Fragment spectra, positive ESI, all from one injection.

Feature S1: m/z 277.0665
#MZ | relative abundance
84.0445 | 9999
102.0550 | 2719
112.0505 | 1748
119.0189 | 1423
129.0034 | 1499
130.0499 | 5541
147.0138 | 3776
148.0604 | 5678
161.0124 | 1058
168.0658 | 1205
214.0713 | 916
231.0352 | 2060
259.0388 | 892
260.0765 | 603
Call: Low-mass fragments fit 148.0604 C5H10NO4+, 130.0499 C5H8NO3+, 112.0505 C4H6N3O+, 102.0550 C4H8NO2+, 84.0445 C4H6NO+. Possible markers: 84.0445 (glutamate or glutamine fragment). Candidate ion formulas, none certain: C9H13N2O8+, score 0.44. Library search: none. Eluted at 1.9 min.

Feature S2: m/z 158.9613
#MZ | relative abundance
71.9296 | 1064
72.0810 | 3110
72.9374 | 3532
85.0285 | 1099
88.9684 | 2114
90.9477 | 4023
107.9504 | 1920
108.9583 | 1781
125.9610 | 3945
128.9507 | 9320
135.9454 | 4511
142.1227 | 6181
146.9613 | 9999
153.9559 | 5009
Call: Likely inorganic or metal-containing ion. Eluted at 1.8 min.

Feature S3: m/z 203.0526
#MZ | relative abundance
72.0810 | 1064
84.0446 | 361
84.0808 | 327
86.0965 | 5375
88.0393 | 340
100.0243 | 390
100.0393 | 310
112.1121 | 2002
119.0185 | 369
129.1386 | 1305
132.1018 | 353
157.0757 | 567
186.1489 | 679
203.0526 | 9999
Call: Low-mass fragments fit 157.0757 C10H9N2+, 100.0393 C4H6NO2+, 84.0446 C4H6NO+. No formula scored well. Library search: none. Eluted at 1.9 min.

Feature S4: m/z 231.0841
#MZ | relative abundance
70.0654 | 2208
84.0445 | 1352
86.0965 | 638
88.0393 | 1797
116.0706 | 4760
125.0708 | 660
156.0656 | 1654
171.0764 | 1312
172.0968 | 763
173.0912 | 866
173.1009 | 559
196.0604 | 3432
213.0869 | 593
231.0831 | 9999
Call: Low-mass fragments fit 171.0764 C7H11N2O3+, 156.0656 C7H10NO3+, 125.0708 C6H9N2O+, 88.0393 C3H6NO2+, 84.0445 C4H6NO+, 70.0654 C4H8N+. Possible markers: 84.0445 (glutamate or glutamine fragment), 70.0654 (proline immonium). No formula scored well. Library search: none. Eluted at 1.7 min.

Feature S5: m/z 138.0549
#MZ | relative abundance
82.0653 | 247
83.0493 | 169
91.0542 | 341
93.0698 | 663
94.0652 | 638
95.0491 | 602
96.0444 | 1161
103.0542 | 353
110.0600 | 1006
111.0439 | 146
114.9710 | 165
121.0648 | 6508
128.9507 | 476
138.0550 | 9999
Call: Ion formula C7H8NO2+; adduct and structure open. Eluted at 1.8 min.

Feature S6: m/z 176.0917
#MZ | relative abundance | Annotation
84.0445 | 9999 | C4H6NO+ (C3H8O3 lost)
85.0285 | 616 | C4H5O2+ (C3H9NO2 lost)
95.0491 | 200 | 
97.0284 | 359 | 
98.0600 | 160 | 
102.0550 | 236 | 
130.0499 | 3069 | C5H8NO3+ (C2H6O lost)
130.0863 | 3488 | C6H12NO2+ (CH2O2 lost)
131.0339 | 523 | C5H7O4+ (C2H7N lost)
140.0705 | 699 | C7H10NO2+ (2 H2O lost)
141.0545 | 216 | 
158.0812 | 298 | 
159.0651 | 339 | 
176.0919 | 814 | C7H14NO4+ (precursor)
Call: [M+H]+ of C7H13NO4, probably Poly(gamma-ethyl L-glutamate), CCOC(=O)CCC(N)C(=O)O. Class: Carboxylic acids and derivatives. Eluted at 1.8 min.
Candidates for C7H13NO4 [M+H]+, with the chance of each: Poly(gamma-ethyl L-glutamate), CCOC(=O)CCC(N)C(=O)O, p=0.77; something else, p=0.23

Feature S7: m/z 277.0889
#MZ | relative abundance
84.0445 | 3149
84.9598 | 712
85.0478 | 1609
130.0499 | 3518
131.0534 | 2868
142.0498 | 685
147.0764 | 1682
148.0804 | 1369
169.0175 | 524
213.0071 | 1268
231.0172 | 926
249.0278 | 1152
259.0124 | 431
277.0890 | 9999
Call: Low-mass fragments fit 147.0764 C5H11N2O3+, 142.0498 C6H8NO3+, 130.0499 C5H8NO3+, 84.0445 C4H6NO+. Possible markers: 84.0445 (glutamate or glutamine fragment). No formula scored well. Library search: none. Eluted at 1.7 min.

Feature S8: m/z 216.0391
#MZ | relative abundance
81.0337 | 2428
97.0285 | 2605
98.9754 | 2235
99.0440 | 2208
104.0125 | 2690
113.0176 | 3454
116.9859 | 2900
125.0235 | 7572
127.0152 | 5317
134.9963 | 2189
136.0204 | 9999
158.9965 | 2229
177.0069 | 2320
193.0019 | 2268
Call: Low-mass fragments fit 125.0235 C6H5O3+, 97.0285 C5H5O2+, 81.0337 C5H5O+. No formula scored well. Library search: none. Eluted at 1.6 min.

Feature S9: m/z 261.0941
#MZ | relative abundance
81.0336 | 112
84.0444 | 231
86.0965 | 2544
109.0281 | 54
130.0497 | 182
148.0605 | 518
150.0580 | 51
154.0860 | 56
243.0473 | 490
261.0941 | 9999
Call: Low-mass fragments fit 130.0497 C5H8NO3+, 86.0965 C5H12N+, 84.0444 C4H6NO+. Possible markers: 86.0965 (leucine or isoleucine immonium). No formula scored well. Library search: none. Eluted at 1.9 min.

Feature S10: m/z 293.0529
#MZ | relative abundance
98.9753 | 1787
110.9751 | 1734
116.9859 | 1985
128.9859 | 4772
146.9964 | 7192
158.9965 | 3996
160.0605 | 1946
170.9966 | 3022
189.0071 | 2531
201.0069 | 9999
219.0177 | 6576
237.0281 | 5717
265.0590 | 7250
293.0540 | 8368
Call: Probably not a sample metabolite as such: calcium adduct ion, CaC9H17O8+. Eluted at 1.9 min.

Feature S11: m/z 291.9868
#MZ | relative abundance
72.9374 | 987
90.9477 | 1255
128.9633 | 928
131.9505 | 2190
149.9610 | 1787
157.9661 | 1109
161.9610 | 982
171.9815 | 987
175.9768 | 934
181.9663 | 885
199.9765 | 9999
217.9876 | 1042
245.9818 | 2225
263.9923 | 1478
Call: Likely inorganic or metal-containing ion. Eluted at 1.8 min.

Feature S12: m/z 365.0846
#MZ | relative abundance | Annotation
84.0811 | 423 | 
104.0530 | 312 | 
153.1005 | 420 | 
160.0756 | 1894 | 
185.0420 | 3178 | C6H10NaO5+
203.0523 | 9999 | C6H12NaO6+
209.2567 | 431 | 
237.0284 | 520 | 
251.0447 | 638 | 
305.0714 | 460 | 
361.8364 | 376 | 
Call: Tentatively Caffeic acid hexoside, O=C(C=Cc1ccc(O)c(O)c1)OC1OC(CO)C(O)C(O)C1O or a related isomer (C15H18O9, [M+Na]+). This scan alone may not settle the call. Eluted at 1.9 min.
Candidates for C15H18O9 [M+Na]+, with the chance of each: Caffeic acid hexoside, O=C(C=Cc1ccc(O)c(O)c1)OC1OC(CO)C(O)C(O)C1O, p=0.11; O=CC(OC(=O)C=Cc1ccc(O)c(O)c1)C(O)C(O)C(O)CO, p=0.03; something else, p=0.86

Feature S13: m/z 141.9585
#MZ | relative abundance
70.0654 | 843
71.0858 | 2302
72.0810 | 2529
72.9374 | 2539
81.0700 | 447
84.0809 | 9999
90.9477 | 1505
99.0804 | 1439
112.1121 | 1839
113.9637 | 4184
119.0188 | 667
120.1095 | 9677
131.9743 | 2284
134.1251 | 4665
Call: Likely inorganic or metal-containing ion. This scan alone may not settle the call. Eluted at 1.7 min.

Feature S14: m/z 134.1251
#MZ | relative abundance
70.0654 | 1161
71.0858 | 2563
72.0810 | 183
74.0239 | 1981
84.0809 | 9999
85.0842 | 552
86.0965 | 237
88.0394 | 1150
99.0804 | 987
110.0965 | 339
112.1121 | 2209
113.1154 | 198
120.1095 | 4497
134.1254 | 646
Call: No formula scored well. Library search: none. Eluted at 1.7 min.

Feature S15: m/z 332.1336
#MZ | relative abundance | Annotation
85.0285 | 576 | C4H5O2+
97.0284 | 264 | 
106.0650 | 324 | 
108.0807 | 9999 | C7H10N+
123.0680 | 280 | 
124.0757 | 925 | C7H10NO+
134.0600 | 678 | C8H8NO+
136.0757 | 1598 | C8H10NO+
152.0706 | 7314 | C8H10NO2+
154.0862 | 172 | 
170.0809 | 825 | C8H12NO3+
244.0707 | 141 | 
314.1227 | 4509 | C14H20NO7+ (H2O lost)
332.1335 | 5786 | C14H22NO8+ (precursor)
Call: Tentatively Pyridoxine + O-Hex, Cc1ncc(COC2OC(CO)C(O)C(O)C2O)c(CO)c1O or a related isomer (C14H21NO8, [M+H]+). Class: Pyridines and derivatives. Eluted at 1.7 min.
Candidates for C14H21NO8 [M+H]+, with the chance of each: Pyridoxine + O-Hex, Cc1ncc(COC2OC(CO)C(O)C(O)C2O)c(CO)c1O, p=0.24; Cc1ncc(COCC2OC(O)C(O)C(O)C2O)c(CO)c1O, p=0.06; Cc1ncc(COC2(CO)OC(CO)C(O)C2O)c(CO)c1O, p=0.04; something else, p=0.66

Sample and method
Organism listed for the study: Solanum lycopersicum
Instrument: Q Exactive
Study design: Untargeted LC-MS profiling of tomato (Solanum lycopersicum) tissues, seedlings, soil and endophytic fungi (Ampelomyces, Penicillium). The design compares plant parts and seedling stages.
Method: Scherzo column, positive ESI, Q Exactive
Extract: methanol-water (1:1)
Data set: Tomato Endophyte Positive Mode
